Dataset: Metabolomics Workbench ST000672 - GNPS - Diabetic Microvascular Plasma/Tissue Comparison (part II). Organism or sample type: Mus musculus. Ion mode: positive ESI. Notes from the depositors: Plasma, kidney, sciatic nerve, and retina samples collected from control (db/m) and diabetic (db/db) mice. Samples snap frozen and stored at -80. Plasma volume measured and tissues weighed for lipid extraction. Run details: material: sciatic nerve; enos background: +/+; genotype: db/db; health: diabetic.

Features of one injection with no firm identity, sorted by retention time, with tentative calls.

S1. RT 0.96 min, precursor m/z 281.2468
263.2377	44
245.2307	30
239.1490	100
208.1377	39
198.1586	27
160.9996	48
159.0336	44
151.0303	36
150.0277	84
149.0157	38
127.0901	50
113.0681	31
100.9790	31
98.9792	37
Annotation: Precursor loses H2O to 263.2377.

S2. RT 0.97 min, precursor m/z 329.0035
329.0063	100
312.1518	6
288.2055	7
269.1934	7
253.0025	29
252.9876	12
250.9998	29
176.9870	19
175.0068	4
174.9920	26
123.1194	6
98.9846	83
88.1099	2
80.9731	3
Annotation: Ranked ion formulas (unconfirmed): C6H11N4O8P2+ (76% of fragment height). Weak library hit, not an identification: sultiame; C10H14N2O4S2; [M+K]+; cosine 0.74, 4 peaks.

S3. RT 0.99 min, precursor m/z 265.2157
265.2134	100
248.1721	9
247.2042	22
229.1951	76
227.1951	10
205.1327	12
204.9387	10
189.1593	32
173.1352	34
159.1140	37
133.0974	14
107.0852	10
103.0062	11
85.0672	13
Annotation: Precursor loses 2 H2O to 229.1951. Fragments with one fitting formula: 107.0852 C8H11+.

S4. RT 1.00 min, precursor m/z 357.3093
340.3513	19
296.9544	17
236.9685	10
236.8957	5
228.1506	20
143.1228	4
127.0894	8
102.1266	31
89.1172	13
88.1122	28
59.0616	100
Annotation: Fragments with one fitting formula: 102.1266 C6H16N+, 88.1122 C5H14N+.

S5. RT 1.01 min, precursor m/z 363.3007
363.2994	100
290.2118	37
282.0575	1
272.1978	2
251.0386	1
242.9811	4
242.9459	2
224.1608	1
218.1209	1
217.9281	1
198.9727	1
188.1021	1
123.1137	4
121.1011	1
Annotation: Composition C22H39N2O2+; not identified further. This scan alone may not settle the call.
Annotated peaks: 290.2118 C18H28NO2+ (loss of C4H11N); 363.2994 C22H39N2O2+ (precursor)
Structure candidates for C22H38N2O2 [M+H]+, most likely first: CCOC(=O)C(CCN(CC)CC)(CCN(CC)CC)c1ccccc1 (0.10); not listed (0.90)

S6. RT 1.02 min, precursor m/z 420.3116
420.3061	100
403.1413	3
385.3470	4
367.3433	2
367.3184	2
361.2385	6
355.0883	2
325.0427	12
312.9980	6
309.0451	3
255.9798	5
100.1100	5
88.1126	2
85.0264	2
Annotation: Precursor loses C3H9N to 361.2385. Fragments with one fitting formula: 88.1126 C5H14N+.

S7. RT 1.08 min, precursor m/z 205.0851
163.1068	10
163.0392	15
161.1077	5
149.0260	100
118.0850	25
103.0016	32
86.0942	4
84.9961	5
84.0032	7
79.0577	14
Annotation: Tentative composition C12H13O3+. Much of the strong signal is not assigned to this ion.

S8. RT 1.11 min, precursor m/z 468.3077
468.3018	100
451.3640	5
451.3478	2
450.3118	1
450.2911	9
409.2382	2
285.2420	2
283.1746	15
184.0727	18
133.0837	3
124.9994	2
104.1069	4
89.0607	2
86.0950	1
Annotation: Precursor loses C3H9N to 409.2382. Fragments with one fitting formula: 104.1069 C5H14NO+, 89.0607 C4H9O2+.

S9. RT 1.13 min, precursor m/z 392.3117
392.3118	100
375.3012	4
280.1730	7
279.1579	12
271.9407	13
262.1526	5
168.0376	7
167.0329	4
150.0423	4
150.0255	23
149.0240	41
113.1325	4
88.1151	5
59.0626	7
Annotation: Composition C22H43NNaO3+; not identified further. This ion alone may not settle the call.

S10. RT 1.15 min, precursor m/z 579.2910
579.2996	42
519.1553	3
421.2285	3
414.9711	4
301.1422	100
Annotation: Tentative composition C32H44NaO8+.

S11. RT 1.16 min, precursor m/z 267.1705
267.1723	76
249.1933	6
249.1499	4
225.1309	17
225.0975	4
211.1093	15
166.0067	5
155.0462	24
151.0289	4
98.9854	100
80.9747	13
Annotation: Composition C12H28O4P+; not identified further. This scan alone may not settle the call.

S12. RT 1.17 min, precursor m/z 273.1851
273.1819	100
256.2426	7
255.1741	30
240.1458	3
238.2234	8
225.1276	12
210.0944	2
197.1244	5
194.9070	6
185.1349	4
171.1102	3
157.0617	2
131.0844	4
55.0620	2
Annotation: Ranked ion formulas (unconfirmed): C18H25O2+ (30% of fragment height). If right, neutral C18H24O2, [M+H]+. Under C18H25O2+: peaks explained: 255.1741 C18H23O+, 225.1276 C16H17O+, 131.0844 C10H11+.

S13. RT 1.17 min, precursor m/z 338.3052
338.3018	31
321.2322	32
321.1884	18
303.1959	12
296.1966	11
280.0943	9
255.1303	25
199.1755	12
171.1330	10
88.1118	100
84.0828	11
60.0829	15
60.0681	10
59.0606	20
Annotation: Tentative composition C21H40NO2+.

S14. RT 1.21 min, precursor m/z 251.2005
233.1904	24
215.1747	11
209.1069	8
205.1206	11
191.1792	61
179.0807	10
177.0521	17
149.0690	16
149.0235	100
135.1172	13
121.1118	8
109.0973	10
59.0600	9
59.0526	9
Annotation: Precursor loses H2O to 233.1904, C2H4O2 to 191.1792. Fragments with one fitting formula: 135.1172 C10H15+, 59.0600 C2H7N2+.

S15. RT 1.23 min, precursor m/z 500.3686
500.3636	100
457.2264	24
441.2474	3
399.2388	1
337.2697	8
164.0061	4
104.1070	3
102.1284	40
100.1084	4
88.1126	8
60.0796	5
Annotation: Fragments with one fitting formula: 104.1070 C5H14NO+, 102.1284 C6H16N+, 88.1126 C5H14N+, 60.0796 C3H10N+.

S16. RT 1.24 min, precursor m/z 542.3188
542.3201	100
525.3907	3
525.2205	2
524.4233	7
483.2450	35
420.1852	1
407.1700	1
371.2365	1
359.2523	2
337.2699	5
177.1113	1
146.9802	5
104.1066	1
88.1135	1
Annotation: C26H50NNaO7P+; most likely C26H50NO7P as [M+Na]+. No structure assigned.
Annotated peaks: 337.2699 C19H38NaO3+; 483.2450 C23H41NaO7P+ (loss of C3H9N); 542.3201 C26H50NNaO7P+ (precursor)

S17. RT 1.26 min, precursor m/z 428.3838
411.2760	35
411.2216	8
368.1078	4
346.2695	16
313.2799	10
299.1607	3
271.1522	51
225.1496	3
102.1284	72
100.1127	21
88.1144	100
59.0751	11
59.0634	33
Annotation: Fragments with one fitting formula: 102.1284 C6H16N+, 100.1127 C6H14N+.

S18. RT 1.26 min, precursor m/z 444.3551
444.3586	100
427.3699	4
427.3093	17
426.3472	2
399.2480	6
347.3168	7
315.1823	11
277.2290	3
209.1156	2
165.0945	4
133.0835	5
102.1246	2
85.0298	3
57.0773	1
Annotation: Precursor loses H2O to 426.3472.

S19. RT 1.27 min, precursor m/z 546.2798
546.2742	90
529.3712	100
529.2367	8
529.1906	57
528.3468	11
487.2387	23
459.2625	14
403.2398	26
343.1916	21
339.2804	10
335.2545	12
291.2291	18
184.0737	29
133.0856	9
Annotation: Tentative composition C24H46NNaO9P+. This scan alone may not settle the call.

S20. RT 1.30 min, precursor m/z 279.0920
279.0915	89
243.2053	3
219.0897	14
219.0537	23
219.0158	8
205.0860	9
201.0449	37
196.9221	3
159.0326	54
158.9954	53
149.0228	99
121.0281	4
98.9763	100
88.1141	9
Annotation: Composition C18H16OP+; not identified further. Much of the strong signal is not assigned to this ion.

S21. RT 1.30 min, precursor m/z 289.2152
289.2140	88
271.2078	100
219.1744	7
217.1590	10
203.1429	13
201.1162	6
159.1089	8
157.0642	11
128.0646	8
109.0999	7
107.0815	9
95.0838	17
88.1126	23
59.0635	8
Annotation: Composition C19H29O2+; not identified further. This scan alone may not settle the call.

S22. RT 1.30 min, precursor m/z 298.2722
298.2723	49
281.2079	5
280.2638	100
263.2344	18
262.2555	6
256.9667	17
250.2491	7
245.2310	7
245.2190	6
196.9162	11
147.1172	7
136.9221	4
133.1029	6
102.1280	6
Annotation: Composition C18H36NO2+; not identified further. This scan alone may not settle the call.
Annotated peaks: 102.1280 C6H16N+; 147.1172 C11H15+; 280.2638 C18H34NO+ (loss of H2O); 298.2723 C18H36NO2+ (precursor)

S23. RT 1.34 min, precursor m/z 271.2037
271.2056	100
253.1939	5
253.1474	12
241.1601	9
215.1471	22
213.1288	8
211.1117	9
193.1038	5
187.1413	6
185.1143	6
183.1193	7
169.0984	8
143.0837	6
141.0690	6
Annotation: Tentative composition C19H27O+. This scan alone may not settle the call.

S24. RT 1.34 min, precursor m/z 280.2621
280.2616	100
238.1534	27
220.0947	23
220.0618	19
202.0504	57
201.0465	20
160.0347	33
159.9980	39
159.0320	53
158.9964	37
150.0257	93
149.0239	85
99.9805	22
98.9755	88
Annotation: Tentative composition C18H34NO+. This scan alone may not settle the call. Much of the strong signal is not assigned to this ion.

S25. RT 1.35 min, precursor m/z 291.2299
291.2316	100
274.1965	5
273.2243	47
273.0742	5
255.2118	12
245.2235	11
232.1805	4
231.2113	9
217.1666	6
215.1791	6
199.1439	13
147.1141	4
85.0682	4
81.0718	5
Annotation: Composition C19H31O2+; not identified further.

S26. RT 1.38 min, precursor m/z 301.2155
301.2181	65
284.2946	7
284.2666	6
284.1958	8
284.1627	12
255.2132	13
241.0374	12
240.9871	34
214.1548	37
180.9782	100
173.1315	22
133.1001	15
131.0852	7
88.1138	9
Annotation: Tentative composition C20H29O2+.

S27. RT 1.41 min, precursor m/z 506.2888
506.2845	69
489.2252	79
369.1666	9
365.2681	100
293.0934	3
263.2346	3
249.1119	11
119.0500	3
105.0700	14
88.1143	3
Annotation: Tentative composition C24H45NO8P+.
Annotated peaks: 105.0700 C8H9+; 249.1119 C14H17O4+; 365.2681 C22H37O4+; 369.1666 C15H30O8P+; 506.2845 C24H45NO8P+ (precursor)

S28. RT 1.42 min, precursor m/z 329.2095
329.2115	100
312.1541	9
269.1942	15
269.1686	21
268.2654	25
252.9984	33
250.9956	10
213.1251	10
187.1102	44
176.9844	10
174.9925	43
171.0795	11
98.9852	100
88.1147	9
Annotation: Tentative composition C21H29O3+. This spectrum alone may not be enough to confirm it.

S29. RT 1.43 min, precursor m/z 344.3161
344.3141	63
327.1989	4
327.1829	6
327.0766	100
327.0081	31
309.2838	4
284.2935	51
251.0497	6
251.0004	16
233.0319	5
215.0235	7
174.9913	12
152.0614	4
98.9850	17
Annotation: C20H42NO3+; most likely C20H41NO3 as [M+H]+. No structure assigned. Much of the strong signal is not assigned to this ion.
